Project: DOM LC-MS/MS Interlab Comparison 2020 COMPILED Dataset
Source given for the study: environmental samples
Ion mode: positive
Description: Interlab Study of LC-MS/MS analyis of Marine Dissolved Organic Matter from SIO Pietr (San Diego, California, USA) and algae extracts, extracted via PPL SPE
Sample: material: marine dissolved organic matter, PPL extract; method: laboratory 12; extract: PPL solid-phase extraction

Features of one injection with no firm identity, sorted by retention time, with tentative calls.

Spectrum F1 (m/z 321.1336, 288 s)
# LARGE (15-100%)
95.0498 [C6H7O+], 105.0704 [C8H9+], 107.0861 [C8H11+], 119.0856 [C9H11+], 124.0760, 131.0859 [C10H11+], 133.1014, 135.0807 [C9H11O+], 143.0856 [C11H11+], 145.1011 [C11H13+], 147.0804 [C10H11O+], 157.1006, 159.1170 [C12H15+], 161.0965 [C11H13O+], 173.0954, 187.0754 [C12H11O2+], 187.1119 [C13H15O+], 189.0908 [C12H13O2+], 201.0912 [C13H13O2+], 215.1055, 229.1205, 243.1030 [C15H15O3+], 244.0956 [C11H16O6+•], 257.1176 [C16H17O3+], 258.1131, 260.2004, 261.1222, 275.1313, 276.1244, 285.1139 [C17H17O4+], 289.1184, 289.1550, 303.1298, 303.1678, 304.1187, 304.1560
Call: C17H21O6+; most likely C17H20O6 as [M+H]+. No structure assigned.

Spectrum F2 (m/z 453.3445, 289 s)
# LARGE (15-100%)
114.0917 [C6H12NO+], 209.1646 [C12H21N2O+], 322.2483, 435.3335 [C24H43N4O3+], 453.3433 [C24H45N4O4+ precursor]
# SMALL (0-15%)
69.0342 [C4H5O+], 81.0704 [C6H9+], 84.0451 [C4H6NO+], 86.0970 [C5H12N+], 95.0498 [C6H7O+], 96.0813 [C6H10N+], 100.1125 [C6H14N+], 109.0652 [C7H9O+], 113.0601 [C6H9O2+], 116.0706 [C5H10NO2+], 121.0648 [C8H9O+], 137.0597 [C8H9O2+], 161.0960 [C11H13O+], 163.0750, 201.0911 [C13H13O2+], 210.1485 [C10H18N4O+•], 226.1910, 228.1592, 267.1028, 297.1127, 316.1187, 329.1034, 336.2278, 343.1203, 376.1407, 389.1252, 403.1064, 421.1618, 435.1725, 436.1611, 436.3359
Call: Best ion formula, uncertain: C24H45N4O4+. A better scan would help confirm this.

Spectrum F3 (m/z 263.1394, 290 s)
# LARGE (15-100%)
263.1399 [C14H19N2O3+ precursor]
# SMALL (0-15%)
58.0661 [C3H8N+], 81.0707 [C6H9+], 96.0815 [C6H10N+], 105.0704 [C8H9+], 107.0862 [C8H11+], 110.0606 [C6H8NO+], 113.0600 [C6H9O2+], 119.0859 [C9H11+], 121.1017, 124.0760 [C7H10NO+], 131.0855 [C10H11+], 143.0856 [C11H11+], 145.1010 [C11H13+], 147.0807 [C10H11O+], 152.0706 [C8H10NO2+], 157.1014 [C12H13+], 159.1165 [C12H15+], 161.0963 [C11H13O+], 171.1172 [C13H15+], 173.0961 [C12H13O+], 175.0752 [C11H11O2+], 175.1115 [C12H15O+], 176.1061, 189.0907 [C12H13O2+], 203.0711 [C12H11O3+], 203.1046, 204.1011, 217.0873 [C13H13O3+], 217.1205, 218.1171, 231.1161, 232.0963, 245.1277, 246.0751, 246.1125 [C14H16NO3+]
Call: C14H19N2O3+; most likely C14H18N2O3 as [M+H]+. No structure assigned.
Ranked candidates for C14H18N2O3 [M+H]+: 0.09 Methohexital, C=CCC1(C(C)C#CCC)C(=O)NC(=O)N(C)C1=O | 0.04 Reposal, CCC1(C2=CC3CCC(C2)C3)C(=O)NC(=O)NC1=O | 0.87 none of these

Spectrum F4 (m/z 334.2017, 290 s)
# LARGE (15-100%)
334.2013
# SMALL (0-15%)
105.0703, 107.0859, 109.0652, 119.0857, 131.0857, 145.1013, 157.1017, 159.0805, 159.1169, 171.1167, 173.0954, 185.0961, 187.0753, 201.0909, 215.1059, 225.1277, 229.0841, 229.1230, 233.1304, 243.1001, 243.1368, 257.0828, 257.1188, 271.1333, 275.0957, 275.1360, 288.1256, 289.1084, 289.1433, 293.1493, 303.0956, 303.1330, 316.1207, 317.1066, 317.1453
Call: Best ion formula, uncertain: C19H28NO4+.

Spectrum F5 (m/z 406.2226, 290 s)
# LARGE (15-100%)
406.2220 [C22H32NO6+ precursor]
# SMALL (0-15%)
70.0661, 81.0706 [C6H9+], 83.0501 [C5H7O+], 95.0496 [C6H7O+], 119.0862 [C9H11+], 120.0814, 121.0655 [C8H9O+], 133.1011, 135.0806 [C9H11O+], 136.0759, 143.0861 [C11H11+], 159.0805 [C11H11O+], 173.0963 [C12H13O+], 175.0753 [C11H11O2+], 183.1158, 199.1120 [C14H15O+], 223.1119 [C16H15O+], 227.1066 [C15H15O2+], 229.0869 [C14H13O3+], 229.1214, 239.1069, 255.1010, 269.1172, 297.1125, 299.1311, 329.1089, 331.1262, 343.1220, 361.1297, 361.1731, 375.1161, 375.1559, 388.1433, 389.1238, 389.1691
Call: Best ion formula, uncertain: C22H32NO6+.

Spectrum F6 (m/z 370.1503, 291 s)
# LARGE (15-100%)
69.0344 [C4H5O+], 83.0500 [C5H7O+], 89.0604 [C4H9O2+], 95.0499 [C6H7O+], 99.0446 [C5H7O2+], 105.0704 [C8H9+], 107.0861 [C8H11+], 109.0651 [C7H9O+], 111.0445 [C6H7O2+], 121.1017, 123.0806, 135.0805 [C9H11O+], 159.0802 [C11H11O+], 161.0961 [C11H13O+], 163.0755 [C10H11O2+], 173.0954, 189.0906, 191.1060, 201.0918 [C13H13O2+], 203.1072 [C13H15O2+], 205.0851, 217.0849, 219.1006, 231.1008, 278.1030 [C14H16NO5+], 292.1187 [C15H18NO5+], 292.1542, 310.1292 [C15H20NO6+], 320.1136 [C16H18NO6+], 335.1120, 337.1406, 338.1240 [C16H20NO7+], 351.1537, 352.1396 [C17H22NO7+], 352.1749, 353.1178
Call: Best ion formula, uncertain: C17H24NO8+.

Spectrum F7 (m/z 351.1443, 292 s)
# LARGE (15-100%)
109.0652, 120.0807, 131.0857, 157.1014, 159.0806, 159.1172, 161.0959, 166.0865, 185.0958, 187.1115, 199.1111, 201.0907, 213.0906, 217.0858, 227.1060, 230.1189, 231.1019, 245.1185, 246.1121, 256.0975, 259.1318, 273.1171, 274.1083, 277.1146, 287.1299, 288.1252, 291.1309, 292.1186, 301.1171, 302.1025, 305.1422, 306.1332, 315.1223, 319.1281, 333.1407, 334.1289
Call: Losses from the precursor: CH2O2 + H2O to 287.1299. Fragments with one fitting formula: 159.1172 C12H15+, 159.0806 C11H11O+, 157.1014 C12H13+, 131.0857 C10H11+, 120.0807 C8H10N+, 109.0652 C7H9O+. Often a marker: 120.0807 (phenylalanine immonium); isomers are possible.

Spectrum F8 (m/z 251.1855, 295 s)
# LARGE (15-100%)
59.0501 [C3H7O+]
# SMALL (0-15%)
57.0344 [C3H5O+], 60.0534, 117.0913 [C6H13O2+], 119.0857, 251.1837 [C12H27O5+ precursor]
Call: [M+H]+ of C12H26O5; best candidate, uncertain: Tetrapropylene glycol, CC(O)COC(C)COC(C)COC(C)CO.
Ranked candidates for C12H26O5 [M+H]+: 0.51 Tetrapropylene glycol, CC(O)COC(C)COC(C)COC(C)CO | 0.07 CC(O)COCC(C)OC(C)COCC(C)O | 0.06 1-[2-[2-(2-hydroxypropoxy)propoxy]propoxy]propan-2-ol, CC(O)COCC(C)OCC(C)OCC(C)O | 0.04 3-[3-[3-(3-hydroxypropoxy)propoxy]propoxy]propan-1-ol, OCCCOCCCOCCCOCCCO | 0.32 none of these

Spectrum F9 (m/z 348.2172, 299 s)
# LARGE (15-100%)
316.1907 [C19H26NO3+], 348.2170 [C20H30NO4+ precursor]
# SMALL (0-15%)
83.0498 [C5H7O+], 93.0705 [C7H9+], 107.0859 [C8H11+], 122.0605 [C7H8NO+], 124.0757 [C7H10NO+], 124.1121 [C8H14N+], 133.1015, 143.0854 [C11H11+], 145.1010 [C11H13+], 147.0804 [C10H11O+], 156.1020 [C8H14NO2+], 157.1013 [C12H13+], 159.1171 [C12H15+], 171.1164 [C13H15+], 185.0963 [C13H13O+], 197.1325 [C15H17+], 199.0422, 215.1072 [C14H15O2+], 228.0660, 229.1227 [C15H17O2+], 243.1029, 243.1377, 257.1185, 271.1010, 285.1131, 288.1259, 289.1123, 303.1248, 317.1100, 317.1938, 330.1389, 330.2075 [C20H28NO3+], 331.1209, 331.1624
Call: C20H30NO4+; most likely C20H29NO4 as [M+H]+. No structure assigned.

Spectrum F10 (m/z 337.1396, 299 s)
# LARGE (15-100%)
107.0864 [C8H11+], 121.0654 [C8H9O+], 124.0761 [C7H10NO+], 133.1020, 147.0807 [C10H11O+], 159.0800 [C11H11O+], 161.0965 [C11H13O+], 164.0705 [C9H10NO2+], 171.0811 [C12H11O+], 173.0969 [C12H13O+], 187.1122 [C13H15O+], 189.0907 [C12H13O2+], 196.0974 [C10H14NO3+], 199.1110, 203.1058, 213.0922 [C14H13O2+], 217.0848, 217.1217, 231.0991 [C9H15N2O5+], 245.1186 [C15H17O3+], 246.1138 [C14H16NO3+], 259.0990, 260.0942, 273.1138, 276.1247 [C15H18NO4+], 277.1162, 291.1275, 292.1197 [C15H18NO5+], 301.1076, 305.1138 [C15H17N2O5+], 305.1502, 319.1249, 319.1631, 320.1140 [C16H18NO6+], 320.1517, 337.1378 [C16H21N2O6+ precursor]
Call: Best ion formula, uncertain: C16H21N2O6+. A better scan would help confirm this.

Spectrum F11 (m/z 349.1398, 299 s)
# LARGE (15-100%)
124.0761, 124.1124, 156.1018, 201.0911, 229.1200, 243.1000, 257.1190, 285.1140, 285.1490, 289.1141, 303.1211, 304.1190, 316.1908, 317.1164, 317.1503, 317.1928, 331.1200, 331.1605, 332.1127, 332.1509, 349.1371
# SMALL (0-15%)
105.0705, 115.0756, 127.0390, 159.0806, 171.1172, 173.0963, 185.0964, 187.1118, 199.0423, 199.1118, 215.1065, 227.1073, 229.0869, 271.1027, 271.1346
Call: Losses from the precursor: CH3NO to 304.1190. Fragments with one fitting formula: 171.1172 C13H15+, 127.0390 C6H7O3+, 124.1124 C8H14N+, 124.0761 C7H10NO+, 115.0756 C6H11O2+, 105.0705 C8H9+.

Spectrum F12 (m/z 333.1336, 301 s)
# LARGE (15-100%)
81.0707 [C6H9+], 83.0501 [C5H7O+], 93.0705 [C7H9+], 95.0501 [C6H7O+], 95.0864 [C7H11+], 105.0709 [C8H9+], 107.0861 [C8H11+], 119.0858 [C9H11+], 131.0861 [C10H11+], 133.1021, 143.0863 [C11H11+], 145.1019 [C11H13+], 157.1012 [C12H13+], 159.0812 [C11H11O+], 171.1163, 173.0964 [C12H13O+], 173.1334 [C13H17+], 183.1177 [C14H15+], 185.0967 [C13H13O+], 199.1116 [C14H15O+], 213.0913 [C14H13O2+], 213.1267, 227.1068 [C15H15O2+], 241.1214, 245.1187 [C15H17O3+], 245.1789, 255.1042, 259.1308, 273.1176, 287.1312, 288.1261, 301.1182, 315.1285, 315.1657, 316.1216, 316.1571
Call: The ion is C18H21O6+. A better scan would help confirm this.

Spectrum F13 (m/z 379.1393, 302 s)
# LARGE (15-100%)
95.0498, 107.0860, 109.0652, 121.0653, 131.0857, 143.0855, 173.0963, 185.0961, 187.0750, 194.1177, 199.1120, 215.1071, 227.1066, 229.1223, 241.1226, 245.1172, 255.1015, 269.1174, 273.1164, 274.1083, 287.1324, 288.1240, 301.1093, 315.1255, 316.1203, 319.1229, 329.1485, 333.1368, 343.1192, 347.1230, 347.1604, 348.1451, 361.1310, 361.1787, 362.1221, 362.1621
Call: Best ion formula, uncertain: C19H23O8+.

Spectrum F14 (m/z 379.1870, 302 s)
# LARGE (15-100%)
301.1095, 316.1190 [C17H18NO5+], 333.1356, 347.1599, 361.1339, 362.1603 [C19H24NO6+], 379.1860 [C19H27N2O6+ precursor]
# SMALL (0-15%)
83.0499 [C5H7O+], 93.0706 [C7H9+], 105.0704 [C8H9+], 109.0652 [C7H9O+], 145.1011 [C11H13+], 159.0806 [C11H11O+], 171.1169 [C13H15+], 185.0965 [C13H13O+], 187.1119 [C13H15O+], 194.1174 [C11H16NO2+], 199.1119 [C14H15O+], 201.0915 [C13H13O2+], 211.1126 [C15H15O+], 213.0909 [C14H13O2+], 215.1060, 227.1070 [C15H15O2+], 229.1226 [C15H17O2+], 241.1226 [C16H17O2+], 245.1184 [C15H17O3+], 255.1023 [C16H15O3+], 259.0977 [C15H15O4+], 274.1086 [C15H16NO4+], 315.1258, 319.1219, 329.1494, 347.1223, 348.1451 [C18H22NO6+], 361.1803, 362.1170
Call: Best ion formula, uncertain: C19H27N2O6+. This ion alone may not settle the call.

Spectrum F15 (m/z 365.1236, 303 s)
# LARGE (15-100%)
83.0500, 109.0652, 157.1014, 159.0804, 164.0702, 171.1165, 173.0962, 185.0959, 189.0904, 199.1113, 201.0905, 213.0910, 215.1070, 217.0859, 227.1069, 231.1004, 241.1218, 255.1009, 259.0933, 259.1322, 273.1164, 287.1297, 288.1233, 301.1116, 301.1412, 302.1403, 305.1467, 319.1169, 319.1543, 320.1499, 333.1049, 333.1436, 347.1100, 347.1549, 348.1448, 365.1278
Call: Best ion formula, uncertain: C18H21O8+. A better scan would help confirm this.

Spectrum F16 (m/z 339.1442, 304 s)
# LARGE (15-100%)
59.0501 [C3H7O+], 74.0245, 80.0502, 81.0706 [C6H9+], 88.0399, 95.0861 [C7H11+], 99.0809 [C6H11O+], 109.0651 [C7H9O+], 114.0917, 119.0858 [C9H11+], 133.1012, 140.0706, 141.0910 [C8H13O2+], 147.0805 [C10H11O+], 147.1169 [C11H15+], 161.0961 [C11H13O+], 166.0863, 173.0961 [C12H13O+], 175.1118 [C12H15O+], 202.1226, 203.1066 [C13H15O2+], 205.1221 [C13H17O2+], 207.1378 [C13H19O2+], 230.1172, 234.1485, 262.1441, 280.1545, 294.1697, 308.1492, 322.1293
# SMALL (0-15%)
131.1180, 145.1014 [C11H13+], 155.1066 [C9H15O2+], 157.1015 [C12H13+], 179.1065 [C11H15O2+], 307.1290
Call: C17H23O7+; most likely C17H22O7 as [M+H]+. No structure assigned. A better scan would help confirm this.
